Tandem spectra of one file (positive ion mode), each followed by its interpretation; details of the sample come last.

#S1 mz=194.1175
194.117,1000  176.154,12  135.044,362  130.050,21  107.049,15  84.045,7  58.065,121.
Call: Tentatively (4-carboxyphenyl)methyl-trimethylazanium, C[N+](C)(C)Cc1ccc(C(=O)O)cc1 or a related isomer (C11H16NO2, [M]+). Estimated probability 0.52. tR 73 s.
Peaks:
  194.117 precursor
  135.044 C8H7O2+
  107.049 C7H7O+
  58.065 C3H8N+
Chance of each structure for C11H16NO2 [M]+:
  (4-carboxyphenyl)methyl-trimethylazanium, C[N+](C)(C)Cc1ccc(C(=O)O)cc1 (0.35)
  (3-carboxyphenyl)methyl-trimethylazanium, C[N+](C)(C)Cc1cccc(C(=O)O)c1 (0.06)
  not listed (0.59)

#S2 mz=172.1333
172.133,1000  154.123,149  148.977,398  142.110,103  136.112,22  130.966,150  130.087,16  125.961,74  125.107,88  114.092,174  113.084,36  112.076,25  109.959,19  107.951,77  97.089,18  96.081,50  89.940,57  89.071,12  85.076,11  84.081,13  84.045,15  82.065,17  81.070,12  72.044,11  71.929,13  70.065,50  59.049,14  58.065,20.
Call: Composition C9H18NO2+; not identified further. tR 81 s.

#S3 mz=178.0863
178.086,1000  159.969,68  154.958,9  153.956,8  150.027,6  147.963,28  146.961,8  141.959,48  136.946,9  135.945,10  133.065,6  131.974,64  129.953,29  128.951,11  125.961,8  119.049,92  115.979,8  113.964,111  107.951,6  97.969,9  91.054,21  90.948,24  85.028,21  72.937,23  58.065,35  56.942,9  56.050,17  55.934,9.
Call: Best ion formula, uncertain: C10H12NO2+. This scan alone may not settle the call. tR 85 s.

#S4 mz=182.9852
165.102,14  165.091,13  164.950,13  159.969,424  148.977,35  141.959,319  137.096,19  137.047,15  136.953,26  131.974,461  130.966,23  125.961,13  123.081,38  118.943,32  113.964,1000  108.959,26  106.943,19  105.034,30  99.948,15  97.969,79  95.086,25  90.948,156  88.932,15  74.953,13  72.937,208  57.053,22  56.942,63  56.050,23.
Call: Reads as inorganic or metal-containing ion. Estimated probability 0.80. tR 87 s.

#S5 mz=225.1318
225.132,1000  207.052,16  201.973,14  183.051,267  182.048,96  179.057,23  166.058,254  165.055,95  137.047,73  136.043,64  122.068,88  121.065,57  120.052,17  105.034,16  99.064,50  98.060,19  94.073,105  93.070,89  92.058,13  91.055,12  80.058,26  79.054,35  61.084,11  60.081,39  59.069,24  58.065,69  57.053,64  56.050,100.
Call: Composition C12H18NO3+; not identified further. The selected precursor is its M+1 isotope peak. tR 88 s.

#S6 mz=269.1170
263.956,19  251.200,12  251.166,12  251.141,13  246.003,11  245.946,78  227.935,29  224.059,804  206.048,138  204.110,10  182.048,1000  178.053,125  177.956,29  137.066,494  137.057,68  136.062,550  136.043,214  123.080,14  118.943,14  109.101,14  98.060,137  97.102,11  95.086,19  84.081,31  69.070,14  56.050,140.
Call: C9H21N2O5S+; most likely C9H17NO5S as [M+NH4]+. No structure assigned. This scan alone may not settle the call. Estimated probability 0.71. tR 96 s.
Peaks:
  224.059 C7H14NO5S+
  206.048 C7H12NO4S+
  182.048 C5H12NO4S+
  178.053 C6H12NO3S+
  136.043 C4H10NO2S+
  98.060 C5H8NO+
  56.050 C3H6N+
Chance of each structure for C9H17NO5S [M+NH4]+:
  2-(butanoylamino)-4-methylsulfonylbutanoic acid, CCCC(=O)NC(CCS(C)(=O)=O)C(=O)O (0.24)
  ethyl 2-acetamido-4-methylsulfonylbutanoate, CCOC(=O)C(CCS(C)(=O)=O)NC(C)=O (0.05)
  not listed (0.71)

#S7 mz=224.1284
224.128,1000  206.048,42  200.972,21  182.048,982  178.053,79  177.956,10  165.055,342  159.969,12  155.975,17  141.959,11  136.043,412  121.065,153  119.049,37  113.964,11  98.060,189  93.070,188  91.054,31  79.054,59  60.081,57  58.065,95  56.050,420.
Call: Composition C12H18NO3+; not identified further. This scan alone may not settle the call. tR 99 s.

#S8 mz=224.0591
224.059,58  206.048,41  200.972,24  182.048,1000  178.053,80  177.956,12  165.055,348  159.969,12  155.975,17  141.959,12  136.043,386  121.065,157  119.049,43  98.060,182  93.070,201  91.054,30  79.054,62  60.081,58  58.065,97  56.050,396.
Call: Tentatively N-acetyl-methionine sulfone, CC(=O)NC(CCS(C)(=O)=O)C(=O)O (C7H13NO5S, [M+H]+). Likely class: Carboxylic acids and derivatives. Estimated probability 0.61. tR 99 s.
Peaks:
  224.059 precursor
  206.048 C7H12NO4S+
  182.048 C5H12NO4S+
  178.053 C6H12NO3S+
  136.043 C4H10NO2S+
  98.060 C5H8NO+
  93.070 C7H9+
  79.054 C6H7+
  60.081 C3H10N+
  58.065 C3H8N+
  56.050 C3H6N+
Chance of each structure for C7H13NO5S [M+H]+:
  N-acetyl-methionine sulfone, CC(=O)NC(CCS(C)(=O)=O)C(=O)O (0.61)
  not listed (0.39)

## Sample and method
Organism listed for the study: Cyanobacteria
Mass spectrometer: Q Exactive
Study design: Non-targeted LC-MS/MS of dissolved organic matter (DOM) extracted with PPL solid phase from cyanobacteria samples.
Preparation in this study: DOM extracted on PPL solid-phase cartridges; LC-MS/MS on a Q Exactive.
Extract: PPL solid phase extraction
Material: dissolved organic matter PPL extract
Study: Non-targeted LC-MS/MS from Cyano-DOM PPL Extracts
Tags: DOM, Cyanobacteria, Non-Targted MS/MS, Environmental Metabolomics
